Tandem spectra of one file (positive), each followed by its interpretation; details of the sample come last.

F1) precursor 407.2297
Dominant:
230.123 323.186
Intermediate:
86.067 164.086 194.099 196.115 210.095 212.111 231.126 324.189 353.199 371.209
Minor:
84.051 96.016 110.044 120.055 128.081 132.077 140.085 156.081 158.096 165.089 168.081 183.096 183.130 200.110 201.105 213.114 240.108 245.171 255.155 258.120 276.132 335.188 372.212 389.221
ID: Mass differences fit 2 H2O to 371.209. Fragments with one fitting formula: 158.096 C11H12N+, 128.081 C5H10N3O+. No confident formula. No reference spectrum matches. Eluted at 145 s.

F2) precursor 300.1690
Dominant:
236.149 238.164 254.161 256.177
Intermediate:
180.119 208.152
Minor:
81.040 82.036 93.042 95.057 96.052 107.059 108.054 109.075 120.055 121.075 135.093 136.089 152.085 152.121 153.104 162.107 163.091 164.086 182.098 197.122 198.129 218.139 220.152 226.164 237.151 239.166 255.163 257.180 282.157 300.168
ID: Fragments with one fitting formula: 121.075 C7H9N2+, 109.075 C6H9N2+. No confident formula. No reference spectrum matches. Eluted at 166 s.

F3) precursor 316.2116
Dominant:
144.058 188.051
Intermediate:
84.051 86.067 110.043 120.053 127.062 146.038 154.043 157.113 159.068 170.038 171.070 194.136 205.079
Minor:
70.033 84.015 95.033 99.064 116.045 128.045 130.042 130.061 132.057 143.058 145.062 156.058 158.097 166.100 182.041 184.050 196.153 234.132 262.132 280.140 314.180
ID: Best ion formula, uncertain: C16H30NO5+. This scan alone may not settle the call. Much of the strong signal is not assigned to this ion. Eluted at 165 s.

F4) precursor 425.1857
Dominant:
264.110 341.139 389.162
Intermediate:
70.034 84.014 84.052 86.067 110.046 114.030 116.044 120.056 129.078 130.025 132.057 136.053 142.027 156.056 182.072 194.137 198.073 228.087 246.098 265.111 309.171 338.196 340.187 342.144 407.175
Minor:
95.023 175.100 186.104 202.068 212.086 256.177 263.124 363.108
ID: Mass differences fit H2O to 407.175, 2 H2O to 389.162. No confident formula. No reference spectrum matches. Eluted at 146 s.

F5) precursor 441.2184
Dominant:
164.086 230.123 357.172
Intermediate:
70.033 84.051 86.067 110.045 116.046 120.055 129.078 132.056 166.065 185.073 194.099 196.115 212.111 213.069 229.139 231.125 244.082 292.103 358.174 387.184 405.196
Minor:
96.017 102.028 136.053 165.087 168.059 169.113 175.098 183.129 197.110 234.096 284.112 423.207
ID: Mass differences fit 2 H2O to 405.196. Fragments with one fitting formula: 120.055 C6H6N3+. No confident formula. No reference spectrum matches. Eluted at 158 s.

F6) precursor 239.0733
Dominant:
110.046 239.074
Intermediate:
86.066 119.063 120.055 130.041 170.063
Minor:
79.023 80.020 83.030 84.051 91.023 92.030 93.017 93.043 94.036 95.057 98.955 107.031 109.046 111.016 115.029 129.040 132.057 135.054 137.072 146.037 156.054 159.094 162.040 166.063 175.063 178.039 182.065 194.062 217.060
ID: Mass differences fit C5H8O4 to 107.031. No confident formula. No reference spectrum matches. Eluted at 169 s.

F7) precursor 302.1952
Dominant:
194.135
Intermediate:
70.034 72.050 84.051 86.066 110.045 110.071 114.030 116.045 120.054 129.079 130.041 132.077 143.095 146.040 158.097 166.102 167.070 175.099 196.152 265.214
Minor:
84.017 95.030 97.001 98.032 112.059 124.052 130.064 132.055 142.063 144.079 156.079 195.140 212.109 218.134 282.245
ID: Fragments with one fitting formula: 158.097 C11H12N+, 132.055 C7H6N3+, 110.071 C5H8N3+. No confident formula. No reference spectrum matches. Eluted at 144 s.

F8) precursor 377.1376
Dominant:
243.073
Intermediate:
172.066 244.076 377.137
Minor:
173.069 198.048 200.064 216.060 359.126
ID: Tentative formulas, best first: C15H25N2O7S+, score 0.12. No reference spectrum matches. Eluted at 156 s.

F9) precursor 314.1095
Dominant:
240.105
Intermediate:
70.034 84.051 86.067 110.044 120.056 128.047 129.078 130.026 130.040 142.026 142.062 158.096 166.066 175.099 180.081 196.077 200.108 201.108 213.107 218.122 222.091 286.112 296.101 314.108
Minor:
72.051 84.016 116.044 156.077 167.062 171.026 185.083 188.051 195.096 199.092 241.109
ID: Fragments with one fitting formula: 158.096 C11H12N+, 156.077 C6H10N3O2+. No confident formula. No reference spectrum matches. Eluted at 144 s.

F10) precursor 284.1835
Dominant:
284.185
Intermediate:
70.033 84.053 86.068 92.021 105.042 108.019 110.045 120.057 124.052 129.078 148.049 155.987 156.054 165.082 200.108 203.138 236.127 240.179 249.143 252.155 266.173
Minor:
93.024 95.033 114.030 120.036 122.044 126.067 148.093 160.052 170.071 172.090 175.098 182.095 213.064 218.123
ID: Mass differences fit H2O to 266.173. No confident formula. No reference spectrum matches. Eluted at 172 s.

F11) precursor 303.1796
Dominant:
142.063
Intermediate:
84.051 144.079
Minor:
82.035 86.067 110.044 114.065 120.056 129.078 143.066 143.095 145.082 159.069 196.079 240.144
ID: Tentative formulas, best first: C15H27O6+, score 0.08. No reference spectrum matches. Eluted at 160 s.

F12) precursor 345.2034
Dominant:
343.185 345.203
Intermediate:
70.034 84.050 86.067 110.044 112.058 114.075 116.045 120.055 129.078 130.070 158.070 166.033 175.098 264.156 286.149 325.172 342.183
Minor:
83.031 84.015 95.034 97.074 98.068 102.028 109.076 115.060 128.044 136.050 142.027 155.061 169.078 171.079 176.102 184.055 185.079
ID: Fragments with one fitting formula: 120.055 C6H6N3+, 109.076 C6H9N2+. No confident formula. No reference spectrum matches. Eluted at 152 s.

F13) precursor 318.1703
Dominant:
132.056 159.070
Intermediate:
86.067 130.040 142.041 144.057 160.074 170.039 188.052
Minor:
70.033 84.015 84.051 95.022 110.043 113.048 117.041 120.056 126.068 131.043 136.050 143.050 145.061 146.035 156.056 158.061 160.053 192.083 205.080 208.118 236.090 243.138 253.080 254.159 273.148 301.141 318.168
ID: Best ion formula, uncertain: C18H24NO4+. This scan alone may not settle the call. Much of the strong signal is not assigned to this ion. Eluted at 171 s.

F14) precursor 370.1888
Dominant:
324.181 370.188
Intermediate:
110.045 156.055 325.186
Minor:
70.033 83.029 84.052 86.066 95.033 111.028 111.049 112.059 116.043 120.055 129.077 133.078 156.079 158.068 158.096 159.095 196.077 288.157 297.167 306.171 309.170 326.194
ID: Fragments with one fitting formula: 158.096 C11H12N+, 156.055 C9H6N3+. No confident formula. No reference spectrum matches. Eluted at 140 s.

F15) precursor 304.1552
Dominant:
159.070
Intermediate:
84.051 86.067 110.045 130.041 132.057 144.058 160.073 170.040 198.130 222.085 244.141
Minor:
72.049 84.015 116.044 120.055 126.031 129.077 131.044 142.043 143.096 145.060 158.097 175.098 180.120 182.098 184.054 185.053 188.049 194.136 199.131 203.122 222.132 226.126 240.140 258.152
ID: Best ion formula, uncertain: C17H22NO4+. Much of the strong signal is not assigned to this ion. Eluted at 150 s.

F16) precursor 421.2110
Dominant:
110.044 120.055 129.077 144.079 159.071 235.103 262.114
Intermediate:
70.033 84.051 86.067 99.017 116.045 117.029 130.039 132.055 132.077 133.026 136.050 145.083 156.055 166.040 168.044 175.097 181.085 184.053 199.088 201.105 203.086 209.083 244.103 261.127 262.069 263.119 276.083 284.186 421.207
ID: Fragments with one fitting formula: 156.055 C9H6N3+, 132.055 C7H6N3+, 120.055 C6H6N3+. No confident formula. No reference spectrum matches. Eluted at 164 s.

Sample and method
Source given for the study: Several mushrooms species
Mass spectrometer: impact HD
Study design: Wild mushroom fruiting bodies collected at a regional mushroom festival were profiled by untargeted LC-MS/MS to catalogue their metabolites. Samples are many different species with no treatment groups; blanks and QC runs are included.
Material: mushroom fruiting body tissue
Extract: methanol
Setting: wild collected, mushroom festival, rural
Project: Mount Pisgah Mushrooms 2019 Samples
